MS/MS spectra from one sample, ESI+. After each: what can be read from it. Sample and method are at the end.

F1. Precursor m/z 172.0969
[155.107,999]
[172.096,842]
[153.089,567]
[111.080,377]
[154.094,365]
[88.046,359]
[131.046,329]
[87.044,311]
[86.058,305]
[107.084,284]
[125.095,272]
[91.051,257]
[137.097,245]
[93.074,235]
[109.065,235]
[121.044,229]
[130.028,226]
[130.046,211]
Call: Best ion formula, uncertain: C8H14NO3+. Much of the strong signal is not assigned to this ion. Elutes at 186 s.

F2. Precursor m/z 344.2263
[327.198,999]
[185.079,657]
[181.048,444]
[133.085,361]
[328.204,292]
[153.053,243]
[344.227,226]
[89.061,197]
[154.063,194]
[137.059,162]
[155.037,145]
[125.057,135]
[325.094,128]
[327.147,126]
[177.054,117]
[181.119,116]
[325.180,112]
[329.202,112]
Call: Best ion formula, uncertain: C14H34NO8+. This scan alone may not settle the call. Elutes at 178 s.

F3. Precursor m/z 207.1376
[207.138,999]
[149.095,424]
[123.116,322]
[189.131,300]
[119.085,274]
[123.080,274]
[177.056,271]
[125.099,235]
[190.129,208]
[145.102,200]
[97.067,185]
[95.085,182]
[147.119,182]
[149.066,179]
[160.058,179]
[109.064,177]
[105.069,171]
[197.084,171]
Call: Ion formula C13H19O2+; adduct and structure open. Elutes at 180 s.

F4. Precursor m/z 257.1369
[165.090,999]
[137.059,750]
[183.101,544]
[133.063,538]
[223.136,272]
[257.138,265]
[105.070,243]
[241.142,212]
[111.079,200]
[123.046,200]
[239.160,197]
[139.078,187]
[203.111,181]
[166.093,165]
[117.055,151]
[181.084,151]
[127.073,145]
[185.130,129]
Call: Best ion formula, uncertain: C13H21O5+. This scan alone may not settle the call. Elutes at 182 s.
Peak assignments: m/z 105.070 C8H9+; m/z 117.055 C5H9O3+; m/z 137.059 C8H9O2+; m/z 165.090 C10H13O2+ (loss of C3H8O3); m/z 183.101 C10H15O3+ (loss of C3H6O2); m/z 257.138 C13H21O5+ (precursor)

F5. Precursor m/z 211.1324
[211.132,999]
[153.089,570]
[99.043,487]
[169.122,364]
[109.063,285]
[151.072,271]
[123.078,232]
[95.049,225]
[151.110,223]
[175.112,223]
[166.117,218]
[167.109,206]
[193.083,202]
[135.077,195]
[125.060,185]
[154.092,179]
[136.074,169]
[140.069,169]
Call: Best ion formula, uncertain: C12H19O3+. Much of the strong signal is not assigned to this ion. Elutes at 180 s.

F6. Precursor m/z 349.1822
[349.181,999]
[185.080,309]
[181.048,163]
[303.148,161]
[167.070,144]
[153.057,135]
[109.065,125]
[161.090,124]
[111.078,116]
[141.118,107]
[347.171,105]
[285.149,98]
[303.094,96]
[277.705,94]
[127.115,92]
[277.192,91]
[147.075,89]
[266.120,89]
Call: Best ion formula, uncertain: C14H30NaO8+. This ion alone may not settle the call. Elutes at 180 s.

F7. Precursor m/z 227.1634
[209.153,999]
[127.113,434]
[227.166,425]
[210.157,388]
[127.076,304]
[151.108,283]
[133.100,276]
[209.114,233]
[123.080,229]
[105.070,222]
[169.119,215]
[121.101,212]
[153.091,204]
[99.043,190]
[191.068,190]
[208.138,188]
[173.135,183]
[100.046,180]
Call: Best ion formula, uncertain: C13H23O3+. Elutes at 186 s.

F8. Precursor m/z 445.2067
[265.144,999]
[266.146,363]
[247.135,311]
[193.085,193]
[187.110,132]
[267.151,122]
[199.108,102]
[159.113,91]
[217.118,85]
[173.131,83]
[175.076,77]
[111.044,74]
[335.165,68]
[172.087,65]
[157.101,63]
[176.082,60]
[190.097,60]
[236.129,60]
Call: Tentatively dihydrophaseic acid 4-O-glucoside, CC(C=CC1(O)C2(C)COC1(C)CC(OC1OC(CO)C(O)C(O)C1O)C2)=CC(=O)O or a related isomer (C21H32O10, [M+H]+). Elutes at 181 s.
Possible structures for C21H32O10 [M+H]+ (probability): dihydrophaseic acid 4-O-glucoside, CC(C=CC1(O)C2(C)COC1(C)CC(OC1OC(CO)C(O)C(O)C1O)C2)=CC(=O)O 0.54; not listed 0.46
Peak assignments: m/z 111.044 C6H7O2+; m/z 157.101 C12H13+; m/z 175.076 C11H11O2+; m/z 193.085 C11H13O3+; m/z 265.144 C15H21O4+

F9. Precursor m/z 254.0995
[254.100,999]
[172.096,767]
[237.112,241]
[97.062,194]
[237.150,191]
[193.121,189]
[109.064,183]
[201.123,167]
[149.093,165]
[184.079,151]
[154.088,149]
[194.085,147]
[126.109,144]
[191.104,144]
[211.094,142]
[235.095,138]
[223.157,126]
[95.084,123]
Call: Best ion formula, uncertain: C10H17NNaO5+. This ion alone may not settle the call. Elutes at 185 s.

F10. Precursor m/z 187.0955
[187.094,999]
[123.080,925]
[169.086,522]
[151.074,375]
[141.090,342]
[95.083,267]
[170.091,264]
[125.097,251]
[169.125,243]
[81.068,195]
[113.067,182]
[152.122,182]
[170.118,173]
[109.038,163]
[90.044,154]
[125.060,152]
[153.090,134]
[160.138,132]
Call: Losses from the precursor: H2O to 169.086, 2 H2O to 151.074, CH2O2 to 141.090, CH2O2 + H2O to 123.080. Formula: undetermined. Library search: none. Elutes at 181 s.

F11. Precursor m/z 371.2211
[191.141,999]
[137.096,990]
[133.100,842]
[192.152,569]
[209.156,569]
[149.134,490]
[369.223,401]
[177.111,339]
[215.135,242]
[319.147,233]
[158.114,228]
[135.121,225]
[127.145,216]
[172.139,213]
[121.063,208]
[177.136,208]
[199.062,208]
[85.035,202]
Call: Formula: undetermined. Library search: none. Elutes at 185 s.

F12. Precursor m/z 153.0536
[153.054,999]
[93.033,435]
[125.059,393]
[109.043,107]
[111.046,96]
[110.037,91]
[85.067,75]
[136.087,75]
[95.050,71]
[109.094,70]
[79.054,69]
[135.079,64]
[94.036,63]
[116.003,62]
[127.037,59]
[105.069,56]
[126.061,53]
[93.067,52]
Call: Losses from the precursor: CO to 125.059, C2H4O2 to 93.033, C2H2O3 to 79.054. By mass alone: 95.050 C6H7O+, 79.054 C6H7+. Formula: undetermined. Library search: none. Elutes at 183 s.

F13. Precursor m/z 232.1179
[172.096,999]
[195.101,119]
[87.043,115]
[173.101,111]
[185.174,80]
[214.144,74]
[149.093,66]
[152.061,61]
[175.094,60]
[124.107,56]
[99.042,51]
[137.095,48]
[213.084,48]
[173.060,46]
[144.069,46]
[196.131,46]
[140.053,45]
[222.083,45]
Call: Ion C10H18NO5+, likely [M+H]+ of C10H17NO5; structure open. Elutes at 186 s.
Peak assignments: m/z 87.043 C4H7O2+; m/z 172.096 C8H14NO3+ (loss of C2H4O2)

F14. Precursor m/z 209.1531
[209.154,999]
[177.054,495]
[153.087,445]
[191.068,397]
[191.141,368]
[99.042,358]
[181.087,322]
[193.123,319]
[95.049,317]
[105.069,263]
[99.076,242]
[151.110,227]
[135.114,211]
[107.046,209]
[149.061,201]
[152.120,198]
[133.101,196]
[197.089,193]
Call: Best ion formula, uncertain: C13H21O2+. Much of the strong signal is not assigned to this ion. Elutes at 182 s.

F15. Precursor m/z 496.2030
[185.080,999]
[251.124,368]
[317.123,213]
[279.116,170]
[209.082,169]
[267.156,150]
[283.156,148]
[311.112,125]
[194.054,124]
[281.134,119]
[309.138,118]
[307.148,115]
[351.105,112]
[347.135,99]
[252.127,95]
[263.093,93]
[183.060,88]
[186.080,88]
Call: Likely Kelampayoside A, COc1cc(OC2OC(COC3OCC(O)(CO)C3O)C(O)C(O)C2O)cc(OC)c1OC or a close isomer (C20H30O13, [M+NH4]+). This scan alone may not settle the call. Elutes at 176 s.
Possible structures for C20H30O13 [M+NH4]+ (probability): Kelampayoside A, COc1cc(OC2OC(COC3OCC(O)(CO)C3O)C(O)C(O)C2O)cc(OC)c1OC 0.40; COc1cc(OC2OC(COC3OCC(O)C(O)C3O)C(O)C(O)C2O)cc(OC)c1OC 0.07; not listed 0.53
Peak assignments: m/z 185.080 C9H13O4+; m/z 209.082 C11H13O4+; m/z 263.093 C14H15O5+; m/z 283.156 C18H21NO2+•; m/z 317.123 C14H21O8+; m/z 347.135 C15H23O9+

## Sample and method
Listed for the study as a whole: Homo sapiens, environmental samples
MS platform: maXis
Preparation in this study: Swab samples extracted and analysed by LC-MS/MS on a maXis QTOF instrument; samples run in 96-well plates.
Sample: material: house wall surface
Project: Amazon skin and environmental samples
Tags: Amazon, skin, environment
Repository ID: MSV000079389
